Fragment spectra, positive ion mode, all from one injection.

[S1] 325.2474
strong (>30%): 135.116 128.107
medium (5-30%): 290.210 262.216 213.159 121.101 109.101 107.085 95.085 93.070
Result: The ion is C18H33N2O3+. This scan alone may not settle the call. Confidence 0.93. Retention time: 15.2 min.
Assigned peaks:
- 93.070 C7H9+
- 95.085 C7H11+
- 107.085 C8H11+
- 109.101 C8H13+
- 121.101 C9H13+
- 128.107 C7H14NO+
- 135.116 C10H15+
- 213.159 C11H21N2O2+
- 262.216 C17H28NO+
- 290.210 C18H28NO2+

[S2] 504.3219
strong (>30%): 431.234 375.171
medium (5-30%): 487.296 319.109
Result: Ion formula probably C29H47NO4P+. Confidence 0.59. Retention time: 15.3 min.
Ranked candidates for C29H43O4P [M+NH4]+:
- CC(C)(C)c1cc2c(c(C(C)(C)C)c1)OP(=O)(O)Oc1c(cc(C(C)(C)C)cc1C(C)(C)C)C2, p=47%
- something else, p=53%
Assigned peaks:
- 319.109 C17H20O4P+
- 375.171 C21H28O4P+
- 431.234 C25H36O4P+
- 487.296 C29H44O4P+

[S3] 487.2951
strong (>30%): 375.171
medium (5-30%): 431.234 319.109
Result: Tentatively CC(C)(C)c1cc2c(c(C(C)(C)C)c1)OP(=O)(O)Oc1c(cc(C(C)(C)C)cc1C(C)(C)C)C2 (C29H43O4P, [M+H]+). Class: Organic phosphoric acids and derivatives. Confidence 0.54. Retention time: 15.3 min.
Ranked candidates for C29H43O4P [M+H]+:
- CC(C)(C)c1cc2c(c(C(C)(C)C)c1)OP(=O)(O)Oc1c(cc(C(C)(C)C)cc1C(C)(C)C)C2, p=54%
- CC(C)(C)c1ccc2c(C(C)(C)C)c1Cc1c(C(C)(C)C)ccc(c1C(C)(C)C)OP(=O)(O)O2, p=4%
- COP1(=O)Oc2c(cc(C(C)(C)C)cc2C(C)(C)C)-c2cc(C(C)(C)C)cc(C(C)(C)C)c2O1, p=4%
- CC(C)(C)c1cc2c(c(C(C)(C)C)c1)Cc1c(cc(C(C)(C)C)cc1C(C)(C)C)OP(=O)(O)O2, p=4%
- something else, p=34%
Assigned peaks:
- 319.109 C17H20O4P+
- 375.171 C21H28O4P+
- 431.234 C25H36O4P+

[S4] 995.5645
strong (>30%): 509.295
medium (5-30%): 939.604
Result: Tentatively CC(C)(C)c1cc2c(c(C(C)(C)C)c1)OP(=O)(O)Oc1c(cc(C(C)(C)C)cc1C(C)(C)C)C2 (C29H43O4P, [2M+Na]+). Another ion of the same compound would help confirm this. Confidence 0.52. Retention time: 15.4 min.

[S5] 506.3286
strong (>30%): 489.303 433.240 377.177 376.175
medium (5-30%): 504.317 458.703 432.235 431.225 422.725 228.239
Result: Losses from the precursor: NH3 to 489.303. Retention time: 15.4 min.

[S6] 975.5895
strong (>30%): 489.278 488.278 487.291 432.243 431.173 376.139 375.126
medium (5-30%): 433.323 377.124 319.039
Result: Ion formula probably C58H87O8P2+. The selected precursor is its M+2 isotope peak. Retention time: 15.5 min.

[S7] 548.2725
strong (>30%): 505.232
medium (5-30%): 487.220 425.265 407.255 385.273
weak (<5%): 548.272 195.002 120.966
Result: A weak lead: LPE 22:6, C27H44NO7P, [M+Na]+. Confidence 0.66. Retention time: 15.6 min.
Assigned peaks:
- 385.273 C25H37O3+
- 407.255 C25H36NaO3+
- 487.220 C25H37NaO6P+
- 505.232 C25H39NaO7P+
- 548.272 C27H44NNaO7P+ (precursor)

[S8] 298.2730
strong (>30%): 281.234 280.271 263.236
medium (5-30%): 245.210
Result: Ion formula probably C18H36NO2+. This scan alone may not settle the call. Retention time: 15.7 min.

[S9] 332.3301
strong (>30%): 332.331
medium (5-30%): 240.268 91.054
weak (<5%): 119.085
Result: [M]+ of C23H42N; a weak lead is Benzyl-dimethyl-tetradecylammonium, CCCCCCCCCCCCCC[N+](C)(C)Cc1ccccc1 or something close to it. Class: Benzene and substituted derivatives. Confidence 0.65. Retention time: 15.7 min.
Ranked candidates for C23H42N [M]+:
- Benzyl-dimethyl-tetradecylammonium, CCCCCCCCCCCCCC[N+](C)(C)Cc1ccccc1, p=65%
- something else, p=35%
Assigned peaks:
- 91.054 C7H7+
- 119.085 C9H11+
- 240.268 C16H34N+
- 332.331 C23H42N+ (precursor)

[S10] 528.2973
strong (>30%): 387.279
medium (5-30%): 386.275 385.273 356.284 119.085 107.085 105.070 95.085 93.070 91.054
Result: Ion formula probably C27H45NO7P+. The selected precursor is its M+2 isotope peak. Confidence 0.83. Retention time: 15.8 min.

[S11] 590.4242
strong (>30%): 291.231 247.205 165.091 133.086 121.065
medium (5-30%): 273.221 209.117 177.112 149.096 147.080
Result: [M+NH4]+ of C31H56O9; a weak lead is CCCCCCCCCc1ccc(OCCOCCOCCOCCOCCOCCOCCOCCO)cc1 or something close to it. Confidence 0.52. Retention time: 15.8 min.
Ranked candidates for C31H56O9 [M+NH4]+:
- CCCCCCCCCc1ccc(OCCOCCOCCOCCOCCOCCOCCOCCO)cc1, p=32%
- CCCCCCC(C)(C)c1ccc(OCCOCCOCCOCCOCCOCCOCCOCCO)cc1, p=6%
- CCC(C)CCC(CC)c1ccc(OCCOCCOCCOCCOCCOCCOCCOCCO)cc1, p=4%
- CCCCC(CCCC)c1ccc(OCCOCCOCCOCCOCCOCCOCCOCCO)cc1, p=4%
- CCCCCC(C)(CC)c1ccc(OCCOCCOCCOCCOCCOCCOCCOCCO)cc1, p=3%
- something else, p=51%
Assigned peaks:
- 121.065 C8H9O+
- 147.080 C10H11O+
- 149.096 C10H13O+
- 165.091 C10H13O2+
- 209.117 C12H17O3+
- 247.205 C17H27O+
- 273.221 C19H29O+
- 291.231 C19H31O2+

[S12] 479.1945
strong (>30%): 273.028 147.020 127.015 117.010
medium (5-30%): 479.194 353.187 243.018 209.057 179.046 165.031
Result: Likely formula C21H36O8P2 ([M+H]+, ion C21H37O8P2+). Confidence 0.81. Retention time: 15.9 min.
Ranked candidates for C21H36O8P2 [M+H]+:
- COP(=O)(OC)OCC1(CO)COP(Oc2ccc(C(C)(C)C)cc2C(C)(C)C)OC1 (in silico), p=13%
- something else, p=87%
Assigned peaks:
- 127.015 C2H8O4P+
- 147.020 C5H8O3P+
- 165.031 C5H10O4P+
- 179.046 C6H12O4P+
- 209.057 C7H14O5P+
- 243.018 C6H13O6P2+
- 273.028 C7H15O7P2+
- 353.187 C19H30O4P+
- 479.194 C21H37O8P2+ (precursor)

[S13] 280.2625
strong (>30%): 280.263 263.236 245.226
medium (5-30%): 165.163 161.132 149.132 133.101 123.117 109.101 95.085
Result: A weak lead: FA 18:2 amide, C18H33NO, [M+H]+. Confidence 0.60. Retention time: 16.0 min.
Assigned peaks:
- 95.085 C7H11+
- 109.101 C8H13+
- 123.117 C9H15+
- 133.101 C10H13+
- 149.132 C11H17+
- 165.163 C12H21+
- 245.226 C18H29+
- 263.236 C18H31O+
- 280.263 C18H34NO+ (precursor)

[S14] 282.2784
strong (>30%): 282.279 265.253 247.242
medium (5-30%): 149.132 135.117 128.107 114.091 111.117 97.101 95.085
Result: A weak lead: FA 18:1 amide, C18H35NO, [M+H]+. Confidence 0.53. Retention time: 16.0 min.
Assigned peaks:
- 95.085 C7H11+
- 97.101 C7H13+
- 111.117 C8H15+
- 114.091 C6H12NO+
- 128.107 C7H14NO+
- 135.117 C10H15+
- 149.132 C11H17+
- 247.242 C18H31+
- 265.253 C18H33O+
- 282.279 C18H36NO+ (precursor)

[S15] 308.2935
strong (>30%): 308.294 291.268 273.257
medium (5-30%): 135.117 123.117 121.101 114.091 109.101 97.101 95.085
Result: Likely the lipid FA 20:2 amide (C20H37NO, [M+H]+). Confidence 0.88. Retention time: 16.1 min.
Assigned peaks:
- 95.085 C7H11+
- 97.101 C7H13+
- 109.101 C8H13+
- 114.091 C6H12NO+
- 121.101 C9H13+
- 123.117 C9H15+
- 135.117 C10H15+
- 273.257 C20H33+
- 291.268 C20H35O+
- 308.294 C20H38NO+ (precursor)

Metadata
Organism or sample type: Mus musculus
Mass spectrometer: LTQ Orbitrap Velos
Study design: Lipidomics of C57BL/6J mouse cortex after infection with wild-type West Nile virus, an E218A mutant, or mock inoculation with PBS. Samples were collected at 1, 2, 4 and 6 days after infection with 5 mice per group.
Treatment: West Nile virus E218A mutant
Material: brain cortex
Time: 4 days
Strain: C57BL/6J
Extract: MPLEx chloroform/methanol, lipid phase
Method: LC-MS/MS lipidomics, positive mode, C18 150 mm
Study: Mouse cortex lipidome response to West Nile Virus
